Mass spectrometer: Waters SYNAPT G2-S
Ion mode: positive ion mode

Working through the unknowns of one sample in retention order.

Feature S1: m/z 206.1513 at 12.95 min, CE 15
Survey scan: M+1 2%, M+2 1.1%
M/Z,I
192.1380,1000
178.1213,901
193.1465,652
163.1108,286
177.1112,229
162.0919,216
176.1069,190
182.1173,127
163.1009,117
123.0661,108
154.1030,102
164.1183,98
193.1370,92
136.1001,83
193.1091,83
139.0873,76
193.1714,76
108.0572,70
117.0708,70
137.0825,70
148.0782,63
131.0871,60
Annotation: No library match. No confident formula. Neutral losses: C2H4 to 178.1213. Fragments with one fitting formula: 164.1183 C9H14N3+, 137.0825 C6H9N4+.

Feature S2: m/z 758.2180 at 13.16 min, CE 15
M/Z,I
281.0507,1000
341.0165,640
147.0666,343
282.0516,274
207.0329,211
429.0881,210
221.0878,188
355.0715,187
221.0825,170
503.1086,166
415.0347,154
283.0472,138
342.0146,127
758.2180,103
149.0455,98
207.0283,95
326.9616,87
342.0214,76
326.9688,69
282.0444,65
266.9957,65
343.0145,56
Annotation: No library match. No confident formula. Fragments with one fitting formula: 149.0455 C6H5N4O+, 147.0666 C7H7N4+. The spectrum may be mixed.

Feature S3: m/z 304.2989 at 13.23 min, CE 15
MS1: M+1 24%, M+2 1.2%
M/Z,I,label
212.2370,1000,C14H30N+ (loss of C7H8)
304.3013,566,C21H38N+ precursor
117.1042,145,
262.1777,134,
244.1813,91,
210.1300,80,
213.2386,70,
211.7764,65,
268.9562,62,
103.0551,61,C8H7+
181.0586,55,
116.0167,51,
272.1559,46,
231.1503,45,
217.1737,44,
287.1721,44,
133.0737,42,
150.0571,42,
198.2193,41,
272.1624,41,
166.0495,40,
158.0896,39,
Annotation: [M]+ of C21H38N; a weak lead is Benzododecinium, CCCCCCCCCCCC[N+](C)(C)Cc1ccccc1 or something close to it. Likely class: Benzene and substituted derivatives. Estimated probability 0.56.
Chance of each structure for C21H38N [M]+: 0.56 Benzododecinium, CCCCCCCCCCCC[N+](C)(C)Cc1ccccc1; 0.03 benzyl-decyl-diethylazanium, CCCCCCCCCC[N+](CC)(CC)Cc1ccccc1; 0.41 something else

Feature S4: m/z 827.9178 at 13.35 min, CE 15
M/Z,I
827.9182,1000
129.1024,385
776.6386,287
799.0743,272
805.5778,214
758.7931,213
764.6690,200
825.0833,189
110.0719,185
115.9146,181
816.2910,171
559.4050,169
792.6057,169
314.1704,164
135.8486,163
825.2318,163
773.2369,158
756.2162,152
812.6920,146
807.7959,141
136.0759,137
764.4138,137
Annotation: Likely multiply charged ion. This ion alone may not settle the call. Estimated probability 0.90. The spectrum may be mixed.

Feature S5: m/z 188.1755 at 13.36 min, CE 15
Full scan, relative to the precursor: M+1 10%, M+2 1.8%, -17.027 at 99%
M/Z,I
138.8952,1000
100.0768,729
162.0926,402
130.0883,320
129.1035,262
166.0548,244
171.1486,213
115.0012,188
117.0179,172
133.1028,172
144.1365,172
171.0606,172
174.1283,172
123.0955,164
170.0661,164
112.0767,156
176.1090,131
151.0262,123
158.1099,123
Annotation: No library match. No confident formula. Neutral losses: NH3 to 171.1486, C3H9N to 129.1035.

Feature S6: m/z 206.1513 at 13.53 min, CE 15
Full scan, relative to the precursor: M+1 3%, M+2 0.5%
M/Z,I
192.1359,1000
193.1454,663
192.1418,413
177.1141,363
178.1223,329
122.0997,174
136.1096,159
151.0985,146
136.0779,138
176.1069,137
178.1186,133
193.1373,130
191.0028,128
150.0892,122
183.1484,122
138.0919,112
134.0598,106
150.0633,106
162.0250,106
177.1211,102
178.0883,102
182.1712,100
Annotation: Likely multiply charged ion. This ion alone may not settle the call. Estimated probability 0.90.

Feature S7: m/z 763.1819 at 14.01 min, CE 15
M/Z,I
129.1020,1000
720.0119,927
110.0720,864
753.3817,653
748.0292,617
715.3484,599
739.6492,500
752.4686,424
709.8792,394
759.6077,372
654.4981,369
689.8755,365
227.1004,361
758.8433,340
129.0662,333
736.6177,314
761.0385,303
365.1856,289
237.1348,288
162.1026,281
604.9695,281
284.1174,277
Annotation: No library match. No confident formula. Fragments with one fitting formula: 162.1026 C9H12N3+, 129.1020 C6H13N2O+, 129.0662 C5H9N2O2+. The spectrum may be mixed.

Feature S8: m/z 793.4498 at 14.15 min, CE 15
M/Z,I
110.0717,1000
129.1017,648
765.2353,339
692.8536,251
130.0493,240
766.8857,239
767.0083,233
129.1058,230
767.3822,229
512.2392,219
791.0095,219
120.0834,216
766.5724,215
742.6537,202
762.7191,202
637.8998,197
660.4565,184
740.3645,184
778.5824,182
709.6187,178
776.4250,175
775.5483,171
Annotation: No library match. No confident formula. Fragments with one fitting formula: 130.0493 C5H8NO3+, 129.1017 C6H13N2O+, 110.0717 C5H8N3+. Often a marker: 110.0717 (histidine immonium); isomers are possible. The spectrum may be mixed.

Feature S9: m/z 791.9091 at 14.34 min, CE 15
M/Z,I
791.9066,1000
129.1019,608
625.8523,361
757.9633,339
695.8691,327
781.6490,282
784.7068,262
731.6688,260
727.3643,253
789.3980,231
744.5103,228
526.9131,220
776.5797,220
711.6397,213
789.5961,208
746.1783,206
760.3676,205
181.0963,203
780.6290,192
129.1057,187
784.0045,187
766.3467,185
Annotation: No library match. No confident formula. Fragments with one fitting formula: 129.1019 C6H13N2O+. The spectrum may be mixed.

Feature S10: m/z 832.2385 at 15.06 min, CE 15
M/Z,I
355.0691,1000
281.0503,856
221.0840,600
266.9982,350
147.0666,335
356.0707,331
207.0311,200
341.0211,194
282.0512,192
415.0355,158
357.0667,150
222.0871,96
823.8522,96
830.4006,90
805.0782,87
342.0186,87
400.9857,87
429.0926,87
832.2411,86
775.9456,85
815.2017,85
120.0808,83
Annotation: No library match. No confident formula. Fragments with one fitting formula: 147.0666 C7H7N4+, 120.0808 C8H10N+. The spectrum may be mixed.

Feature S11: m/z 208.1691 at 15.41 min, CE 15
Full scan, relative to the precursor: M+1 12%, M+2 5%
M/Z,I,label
208.1700,1000,C13H22NO+ precursor
192.1385,822,C12H18NO+ (loss of CH4)
178.1225,593,C11H16NO+ (loss of C2H6)
193.1425,322,
176.1068,258,
193.1482,132,
162.0895,112,
119.0775,62,
123.0669,62,
152.1032,62,
179.1202,61,
162.1297,56,
191.0004,49,
193.1331,48,
164.1054,47,
153.1379,40,
194.1401,39,
165.1168,38,
177.1169,38,
194.1540,36,
153.1254,35,
177.1097,34,
Annotation: Ion formula probably C13H22NO+. This scan alone may not settle the call. Estimated probability 0.89.

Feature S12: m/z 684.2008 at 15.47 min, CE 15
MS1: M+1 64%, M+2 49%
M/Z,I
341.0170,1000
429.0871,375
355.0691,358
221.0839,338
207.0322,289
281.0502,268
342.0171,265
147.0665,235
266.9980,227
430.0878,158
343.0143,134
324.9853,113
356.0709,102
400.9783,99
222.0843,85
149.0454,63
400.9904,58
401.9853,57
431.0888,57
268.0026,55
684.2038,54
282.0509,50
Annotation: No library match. No confident formula. Fragments with one fitting formula: 149.0454 C6H5N4O+, 147.0665 C7H7N4+.

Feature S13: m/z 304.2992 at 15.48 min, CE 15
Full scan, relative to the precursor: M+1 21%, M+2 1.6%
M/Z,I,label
212.2365,1000,C14H30N+ (loss of C7H8)
304.2990,597,C21H38N+ precursor
262.1809,245,
213.2374,183,
250.9682,95,
192.1375,72,
246.7687,72,
148.1109,61,
112.1106,57,
185.0877,57,
175.1240,53,
248.9900,49,
246.1473,48,
134.9925,41,
216.1075,41,
250.9807,39,
118.0789,38,
116.0491,36,
218.1091,35,
232.0922,35,
250.9609,34,
213.2458,34,
Annotation: [M]+ of C21H38N; a weak lead is Benzododecinium, CCCCCCCCCCCC[N+](C)(C)Cc1ccccc1 or something close to it. Likely class: Benzene and substituted derivatives. Estimated probability 0.56.
Chance of each structure for C21H38N [M]+: 0.56 Benzododecinium, CCCCCCCCCCCC[N+](C)(C)Cc1ccccc1; 0.44 something else

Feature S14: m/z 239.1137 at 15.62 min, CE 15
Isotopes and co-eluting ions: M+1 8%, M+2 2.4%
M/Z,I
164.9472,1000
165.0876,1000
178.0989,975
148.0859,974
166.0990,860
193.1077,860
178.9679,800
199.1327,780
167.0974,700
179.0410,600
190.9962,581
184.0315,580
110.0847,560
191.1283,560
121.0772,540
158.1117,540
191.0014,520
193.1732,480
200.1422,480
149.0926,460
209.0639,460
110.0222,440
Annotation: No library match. No confident formula. Neutral losses: CH2O2 to 193.1077. Fragments with one fitting formula: 149.0926 C5H13N2O3+.

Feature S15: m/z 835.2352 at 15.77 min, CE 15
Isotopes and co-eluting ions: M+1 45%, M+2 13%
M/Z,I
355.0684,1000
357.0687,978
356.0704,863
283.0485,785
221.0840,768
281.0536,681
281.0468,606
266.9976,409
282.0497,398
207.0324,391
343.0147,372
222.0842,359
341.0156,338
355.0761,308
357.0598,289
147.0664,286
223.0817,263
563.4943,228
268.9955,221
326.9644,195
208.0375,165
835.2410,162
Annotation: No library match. No confident formula. Fragments with one fitting formula: 147.0664 C7H7N4+.
